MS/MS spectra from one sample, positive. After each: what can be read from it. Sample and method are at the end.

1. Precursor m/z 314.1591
dominant, over 60%: 179.070 [C10H11O3+], 137.060 [C8H9O2+], 118.086 [C5H12NO2+]
major, 25 to 60%: 147.044 [C9H7O2+], 269.112
minor, 5 to 25%: 226.107 [C11H16NO4+], 101.060 [C5H9O2+], 197.079, 296.114, 214.071 [C9H12NO5+], 126.055 [C6H8NO2+], 116.071 [C5H10NO2+], 55.055 [C4H7+], 211.107
trace, up to 5%: 119.049 [C8H7O+], 70.065 [C4H8N+], 100.076 [C5H10NO+], 295.261
Which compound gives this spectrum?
Best ion formula, uncertain: C15H24NO6+. Confidence 0.59. RT = 7.5 min

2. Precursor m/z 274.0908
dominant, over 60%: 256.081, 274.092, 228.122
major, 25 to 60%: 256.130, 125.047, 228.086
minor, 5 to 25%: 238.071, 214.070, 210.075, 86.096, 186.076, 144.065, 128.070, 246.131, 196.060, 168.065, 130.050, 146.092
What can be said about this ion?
Neutral losses: H2O to 256.081, CH2O2 to 228.086, C2H4O2 to 214.070, CH2O2 + H2O to 210.075. Fragments with one fitting formula: 168.065 C8H10NO3+, 144.065 C6H10NO3+, 130.050 C5H8NO3+, 128.070 C6H10NO2+, 86.096 C5H12N+. Often a marker: 86.096 (leucine or isoleucine immonium); isomers are possible. No formula scored well. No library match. RT = 7.2 min

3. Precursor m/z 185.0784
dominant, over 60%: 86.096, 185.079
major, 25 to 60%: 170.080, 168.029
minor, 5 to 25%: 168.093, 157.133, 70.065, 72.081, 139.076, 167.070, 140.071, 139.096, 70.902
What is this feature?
Fragments with one fitting formula: 140.071 C7H10NO2+. No formula scored well. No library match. RT = 7.5 min

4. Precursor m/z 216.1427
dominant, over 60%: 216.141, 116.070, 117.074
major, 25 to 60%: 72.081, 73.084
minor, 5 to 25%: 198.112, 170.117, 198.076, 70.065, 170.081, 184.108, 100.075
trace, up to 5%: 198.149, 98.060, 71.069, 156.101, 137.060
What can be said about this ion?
Likely Valylproline, CC(C)C(N)C(=O)N1CCCC1C(=O)O or a close isomer (C10H18N2O3, [M+H]+). Likely class: Carboxylic acids and derivatives. The selected precursor is its M+1 isotope peak. Confidence 0.70. RT = 7.3 min

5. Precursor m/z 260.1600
dominant, over 60%: 242.151, 214.143, 197.128 [C10H17N2O2+]
major, 25 to 60%: 243.133 [C11H19N2O4+], 86.096 [C5H12N+]
minor, 5 to 25%: 132.102 [C6H14NO2+], 145.073, 157.133 [C8H17N2O+], 84.044 [C4H6NO+], 83.060 [C4H7N2+], 232.154, 129.066 [C5H9N2O2+], 196.132, 196.145 [C10H18N3O+], 101.071 [C4H9N2O+], 225.123 [C11H17N2O3+]
trace, up to 5%: 144.101 [C7H14NO2+]
What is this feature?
C11H22N3O4+; most likely C11H21N3O4 as [M+H]+. No structure assigned. Likely class: Carboxylic acids and derivatives. Confidence 0.94. RT = 7.5 min.
Structure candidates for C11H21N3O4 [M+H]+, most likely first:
  Gln-Ile, CCC(C)C(NC(=O)C(N)CCC(N)=O)C(=O)O 0.10
  Gln-Leu, CC(C)CC(NC(=O)C(N)CCC(N)=O)C(=O)O 0.06
  other 0.84

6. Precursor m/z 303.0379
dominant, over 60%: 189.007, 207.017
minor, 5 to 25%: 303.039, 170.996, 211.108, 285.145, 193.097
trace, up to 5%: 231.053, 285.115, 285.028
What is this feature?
Reads as metal adduct ion. Confidence 0.65. RT = 7.2 min

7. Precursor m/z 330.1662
dominant, over 60%: 116.070 [C5H10NO2+]
major, 25 to 60%: 330.165 [C14H24N3O6+ precursor]
minor, 5 to 25%: 231.097 [C9H15N2O5+], 72.081 [C4H10N+], 215.103 [C9H15N2O4+], 187.107 [C8H15N2O3+], 70.065 [C4H8N+], 312.151, 169.097 [C8H13N2O2+]
trace, up to 5%: 284.150, 223.042
What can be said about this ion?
Likely Val-Asp-Pro, CC(C)C(N)C(=O)NC(CC(=O)O)C(=O)N1CCCC1C(=O)O or a close isomer (C14H23N3O6, [M+H]+). Likely class: Carboxylic acids and derivatives. Confidence 0.76. RT = 7.3 min.
Structure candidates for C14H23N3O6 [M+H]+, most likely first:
  Val-Asp-Pro, CC(C)C(N)C(=O)NC(CC(=O)O)C(=O)N1CCCC1C(=O)O 0.76
  other 0.24

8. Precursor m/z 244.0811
dominant, over 60%: 198.148, 226.071 [C10H12NO5+], 198.076 [C9H12NO4+], 226.105
major, 25 to 60%: 244.078 [C10H14NO6+ precursor], 152.071 [C8H10NO2+], 180.065 [C9H10NO3+], 129.078, 198.112, 162.055 [C9H8NO2+]
minor, 5 to 25%: 208.116, 180.102, 154.049 [C7H8NO3+], 226.143, 226.126, 114.091 [C6H12NO+], 122.018, 113.059 [C6H9O2+]
Best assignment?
Best ion formula, uncertain: C10H14NO6+. Confidence 0.87. RT = 7.3 min

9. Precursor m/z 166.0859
dominant, over 60%: 120.081 [C8H10N+ phenylalanine immonium], 122.087
minor, 5 to 25%: 121.084
trace, up to 5%: 133.055
Which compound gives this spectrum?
[M+H]+ of C9H11NO2, probably Phenylalanine, NC(Cc1ccccc1)C(=O)O. Confidence 0.90. RT = 7.5 min.
Structure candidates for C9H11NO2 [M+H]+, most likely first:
  Phenylalanine, NC(Cc1ccccc1)C(=O)O 0.90
  other 0.10

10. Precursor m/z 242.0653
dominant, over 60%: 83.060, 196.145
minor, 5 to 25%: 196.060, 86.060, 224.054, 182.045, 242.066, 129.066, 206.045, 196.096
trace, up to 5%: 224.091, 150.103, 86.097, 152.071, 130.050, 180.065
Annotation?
The ion is C10H12NO6+. Another ion of the same compound would help confirm this. RT = 7.5 min

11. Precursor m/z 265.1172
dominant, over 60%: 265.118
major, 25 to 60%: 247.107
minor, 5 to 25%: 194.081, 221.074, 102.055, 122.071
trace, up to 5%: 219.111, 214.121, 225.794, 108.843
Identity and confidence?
Neutral losses: H2O to 247.107, CH2O2 to 219.111. Fragments with one fitting formula: 122.071 C6H8N3+, 102.055 C4H8NO2+. No formula scored well. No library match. RT = 7.3 min

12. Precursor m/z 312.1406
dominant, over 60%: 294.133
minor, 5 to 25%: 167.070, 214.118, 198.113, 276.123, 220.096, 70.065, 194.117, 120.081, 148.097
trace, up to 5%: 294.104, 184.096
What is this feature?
Fragments with one fitting formula: 120.081 C8H10N+, 70.065 C4H8N+. No formula scored well. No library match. RT = 7.2 min

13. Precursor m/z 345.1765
dominant, over 60%: 146.092 [C5H12N3O2+]
major, 25 to 60%: 200.091 [C9H14NO4+]
minor, 5 to 25%: 185.164 [C10H21N2O+], 213.159 [C11H21N2O2+], 86.096 [C5H12N+]
trace, up to 5%: 327.159, 133.061, 186.086, 327.121
Which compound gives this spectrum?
Best ion formula, uncertain: C14H25N4O6+. Another ion of the same compound would help confirm this. Confidence 0.90. RT = 7.1 min

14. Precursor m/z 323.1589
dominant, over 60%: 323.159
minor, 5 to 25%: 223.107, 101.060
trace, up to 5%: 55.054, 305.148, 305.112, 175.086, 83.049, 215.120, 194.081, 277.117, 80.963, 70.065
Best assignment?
Neutral losses: H2O to 305.148. Ranked ion formulas (unconfirmed): C16H23N2O5+ 0.77. Top candidate: [M+H]+ of C16H22N2O5. Assuming C16H23N2O5+: main product ions: 277.117 C14H17N2O4+, 223.107 C11H15N2O3+, 194.081 C10H12NO3+, 175.086 C10H11N2O+, 101.060 C5H9O2+, 83.049 C5H7O+, 70.065 C4H8N+, 55.054 C4H7+. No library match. RT = 7.3 min

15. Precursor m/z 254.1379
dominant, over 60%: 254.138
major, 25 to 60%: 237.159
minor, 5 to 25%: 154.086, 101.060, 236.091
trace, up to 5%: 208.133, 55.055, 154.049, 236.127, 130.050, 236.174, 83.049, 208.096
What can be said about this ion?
Best ion formula, uncertain: C13H20NO4+. RT = 7.5 min

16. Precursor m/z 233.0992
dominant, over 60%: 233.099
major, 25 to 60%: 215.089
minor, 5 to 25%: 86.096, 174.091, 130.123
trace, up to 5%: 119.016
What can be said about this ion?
Neutral losses: H2O to 215.089. Fragments with one fitting formula: 86.096 C5H12N+. Often a marker: 86.096 (leucine or isoleucine immonium); isomers are possible. No formula scored well. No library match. RT = 7.3 min

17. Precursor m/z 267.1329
dominant, over 60%: 267.133 [C13H19N2O4+ precursor]
major, 25 to 60%: 167.081 [C8H11N2O2+]
minor, 5 to 25%: 101.060 [C5H9O2+], 149.071 [C8H9N2O+], 55.054 [C4H7+]
trace, up to 5%: 151.061, 83.049 [C5H7O+], 153.040, 249.123 [C13H17N2O3+], 137.046
What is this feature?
Best ion formula, uncertain: C13H19N2O4+. Confidence 0.72. RT = 7.2 min

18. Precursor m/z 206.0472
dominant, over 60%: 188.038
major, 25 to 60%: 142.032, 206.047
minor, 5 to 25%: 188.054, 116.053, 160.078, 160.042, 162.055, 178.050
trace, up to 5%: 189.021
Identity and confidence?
Neutral losses: H2O to 188.038, CH2O2 + H2O to 142.032. Ranked ion formulas (unconfirmed): C7H12NO4S+ 0.68. Top candidate: [M+H]+ of C7H11NO4S. Assuming C7H12NO4S+: assigned ions: 188.038 C7H10NO3S+, 160.042 C6H10NO2S+, 142.032 C6H8NOS+, 116.053 C5H10NS+. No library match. RT = 7.3 min

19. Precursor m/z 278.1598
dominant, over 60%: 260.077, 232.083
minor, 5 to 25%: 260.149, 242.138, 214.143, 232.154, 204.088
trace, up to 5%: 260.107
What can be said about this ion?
Best ion formula, uncertain: C12H24NO6+. This scan alone may not settle the call. RT = 7.4 min

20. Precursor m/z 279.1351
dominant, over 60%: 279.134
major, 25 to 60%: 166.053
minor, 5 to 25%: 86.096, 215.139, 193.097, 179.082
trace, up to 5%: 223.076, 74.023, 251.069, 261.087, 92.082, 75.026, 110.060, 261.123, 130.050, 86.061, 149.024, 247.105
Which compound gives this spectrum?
Fragments with one fitting formula: 130.050 C5H8NO3+, 110.060 C6H8NO+, 86.096 C5H12N+, 74.023 C2H4NO2+. Often a marker: 86.096 (leucine or isoleucine immonium); isomers are possible. No formula scored well. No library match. RT = 7.2 min

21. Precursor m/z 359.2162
dominant, over 60%: 359.217 [C17H31N2O6+ precursor]
major, 25 to 60%: 230.138 [C11H20NO4+], 146.092
minor, 5 to 25%: 180.101 [C10H14NO2+], 198.087, 269.186 [C14H25N2O3+], 341.175, 180.037, 179.034 [C9H7O4+]
trace, up to 5%: 341.135, 130.086 [C6H12NO2+], 180.077 [C10H12O3+•], 289.139 [C12H21N2O6+], 87.044 [C4H7O2+], 179.053, 295.131, 269.830, 138.863
What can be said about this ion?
Best ion formula, uncertain: C17H31N2O6+. This scan alone may not settle the call. Confidence 0.52. RT = 7.2 min

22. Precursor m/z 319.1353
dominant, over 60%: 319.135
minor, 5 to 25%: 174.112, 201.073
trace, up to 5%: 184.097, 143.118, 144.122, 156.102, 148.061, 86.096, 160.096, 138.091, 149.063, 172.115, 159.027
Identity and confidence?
Fragments with one fitting formula: 160.096 C7H14NO3+, 86.096 C5H12N+. No formula scored well. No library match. RT = 7.4 min

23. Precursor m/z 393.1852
dominant, over 60%: 339.154 [C16H23N2O6+]
minor, 5 to 25%: 200.127 [C10H18NO3+], 164.107 [C10H14NO+], 357.165 [C16H25N2O7+], 375.175 [C16H27N2O8+], 86.096 [C5H12N+], 218.138 [C10H20NO4+], 226.071
trace, up to 5%: 166.123 [C10H16NO+], 261.144 [C11H21N2O5+], 96.044, 271.128, 293.150
Best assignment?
Best ion formula, uncertain: C16H29N2O9+. Confidence 0.59. RT = 7.2 min.
Structure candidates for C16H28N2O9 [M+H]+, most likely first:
  CC(C)CC(NCC1(O)OCC(O)C1O)C(=O)NC(CCC(=O)O)C(=O)O (in silico) 0.12
  other 0.88

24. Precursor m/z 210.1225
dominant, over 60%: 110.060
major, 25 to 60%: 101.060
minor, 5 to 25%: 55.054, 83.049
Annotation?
Fragments with one fitting formula: 110.060 C6H8NO+, 101.060 C5H9O2+, 83.049 C5H7O+, 55.054 C4H7+. Ranked ion formulas (unconfirmed): C10H16N3O2+ 0.31. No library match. RT = 7.4 min

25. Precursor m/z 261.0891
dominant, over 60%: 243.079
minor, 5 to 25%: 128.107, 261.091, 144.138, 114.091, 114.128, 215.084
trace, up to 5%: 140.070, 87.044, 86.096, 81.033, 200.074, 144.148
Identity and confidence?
Best ion formula, uncertain: C10H15N2O6+. The selected precursor is its M+2 isotope peak. RT = 7.3 min

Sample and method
Sample origin: Homo sapiens
Sample metadata: material: stool; treatment: vegan diet; extract: lyophilized; method: LC-MS/MS positive, data-dependent MS2 setting IE2
Study: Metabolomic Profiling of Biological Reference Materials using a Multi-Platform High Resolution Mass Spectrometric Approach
